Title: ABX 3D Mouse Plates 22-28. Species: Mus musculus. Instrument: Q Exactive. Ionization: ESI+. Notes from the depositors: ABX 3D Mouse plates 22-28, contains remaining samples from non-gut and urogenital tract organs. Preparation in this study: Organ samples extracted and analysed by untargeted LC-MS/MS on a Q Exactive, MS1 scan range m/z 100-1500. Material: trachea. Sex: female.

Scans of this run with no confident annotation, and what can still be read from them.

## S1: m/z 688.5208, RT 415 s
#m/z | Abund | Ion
87.0442 | 9 | C4H7O2+
89.0598 | 100 | C4H9O2+
131.0704 | 5 | C6H11O3+
133.0860 | 61 | C6H13O3+
177.1120 | 14 | C8H17O4+
What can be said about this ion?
C34H74NO12+; most likely C34H70O12 as [M+NH4]+. No structure assigned. Likely class: Organooxygen compounds. (p = 0.88).
Structure candidates for C34H70O12 [M+NH4]+, most likely first: CCCCCCCCCCCCOCCOCCOCCOCCOCCOCCOCCOCCOCCOCCOCCO: 0.36; CCCCCCCCCCC(C)OCCOCCOCCOCCOCCOCCOCCOCCOCCOCCOCCO (in silico): 0.04; none of these: 0.60

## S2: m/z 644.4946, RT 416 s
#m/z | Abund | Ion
87.0440 | 9 | C4H7O2+
89.0598 | 100 | C4H9O2+
133.0859 | 63 | C6H13O3+
177.1118 | 14 | C8H17O4+
459.2804 | 6 | C20H43O11+ loss of C12H27N
Which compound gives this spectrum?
C32H70NO11+; most likely C32H66O11 as [M+NH4]+. No structure assigned. Likely class: Organooxygen compounds. (p = 0.89).
Structure candidates for C32H66O11 [M+NH4]+, most likely first: CCCCCCCCCCCCOCCOCCOCCOCCOCCOCCOCCOCCOCCOCCO: 0.37; CC(C)CC(C)CC(CC(C)C)OCCOCCOCCOCCOCCOCCOCCOCCOCCOCCO: 0.06; CCCCCCCCCCC(C)OCCOCCOCCOCCOCCOCCOCCOCCOCCOCCO (in silico): 0.04; none of these: 0.53

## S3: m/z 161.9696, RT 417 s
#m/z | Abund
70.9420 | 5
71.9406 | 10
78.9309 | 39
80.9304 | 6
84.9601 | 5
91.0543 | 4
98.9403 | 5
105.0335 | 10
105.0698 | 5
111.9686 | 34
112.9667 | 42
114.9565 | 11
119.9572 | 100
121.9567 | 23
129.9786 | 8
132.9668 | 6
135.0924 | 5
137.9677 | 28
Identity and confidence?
Likely inorganic or metal-containing ion. (p = 0.80)

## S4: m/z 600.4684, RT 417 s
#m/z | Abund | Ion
89.0598 | 100 | C4H9O2+
133.0860 | 66 | C6H13O3+
177.1122 | 16 | C8H17O4+
415.2539 | 13 | C18H39O10+ loss of C12H27N
Annotation?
Likely Polidocanol, CCCCCCCCCCCCOCCOCCOCCOCCOCCOCCOCCOCCOCCO or a close isomer (C30H62O10, [M+NH4]+). Likely class: Organooxygen compounds. (p = 0.86).
Structure candidates for C30H62O10 [M+NH4]+, most likely first: Polidocanol, CCCCCCCCCCCCOCCOCCOCCOCCOCCOCCOCCOCCOCCO: 0.86; none of these: 0.14

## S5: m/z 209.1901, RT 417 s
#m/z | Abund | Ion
55.0548 | 23 | C4H7+ loss of C10H18O
67.0546 | 19 | C5H7+ loss of C9H18O
69.0702 | 62 | C5H9+ loss of C9H16O
81.0700 | 28 | C6H9+ loss of C8H16O
83.0857 | 34 | C6H11+ loss of C8H14O
93.0698 | 17 | C7H9+ loss of C7H16O
95.0856 | 47 | C7H11+ loss of C7H14O
97.1012 | 26 | C7H13+ loss of C7H12O
107.0856 | 20 | C8H11+ loss of C6H14O
109.1013 | 39 | C8H13+ loss of C6H12O
111.1169 | 15 | C8H15+ loss of C6H10O
117.9596 | 100 | 
121.1012 | 39 | C9H13+ loss of C5H12O
135.1168 | 37 | C10H15+ loss of C4H10O
135.9700 | 19 | 
149.1325 | 18 | C11H17+ loss of C3H8O
191.1794 | 47 | C14H23+ loss of H2O
209.1900 | 82 | precursor
Identity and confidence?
Composition C14H25O+; not identified further. (p = 1.00)

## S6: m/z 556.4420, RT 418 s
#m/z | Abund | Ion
89.0598 | 100 | C4H9O2+
133.0860 | 58 | C6H13O3+
177.1123 | 16 | C8H17O4+
371.2278 | 16 | C16H35O9+ loss of C12H27N
Identity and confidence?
Likely Octaethylene glycol monododecyl ether, CCCCCCCCCCCCOCCOCCOCCOCCOCCOCCOCCOCCO or a close isomer (C28H58O9, [M+NH4]+). Likely class: Organooxygen compounds. (p = 0.75).
Structure candidates for C28H58O9 [M+NH4]+, most likely first: Octaethylene glycol monododecyl ether, CCCCCCCCCCCCOCCOCCOCCOCCOCCOCCOCCOCCO: 0.75; none of these: 0.25

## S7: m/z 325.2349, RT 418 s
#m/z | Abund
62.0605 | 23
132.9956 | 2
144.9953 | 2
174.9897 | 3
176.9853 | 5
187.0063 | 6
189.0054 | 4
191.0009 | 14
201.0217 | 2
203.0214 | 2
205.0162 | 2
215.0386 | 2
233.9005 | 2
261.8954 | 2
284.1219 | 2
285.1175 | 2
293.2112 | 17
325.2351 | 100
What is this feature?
By mass alone: 62.0605 C2H8NO+.

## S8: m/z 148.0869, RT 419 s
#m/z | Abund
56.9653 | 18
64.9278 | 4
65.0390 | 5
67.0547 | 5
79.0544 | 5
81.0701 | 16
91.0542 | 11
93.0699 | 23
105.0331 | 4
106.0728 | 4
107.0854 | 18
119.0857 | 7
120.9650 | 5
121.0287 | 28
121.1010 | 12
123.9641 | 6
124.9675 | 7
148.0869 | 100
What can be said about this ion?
Tentative composition C8H10N3+.
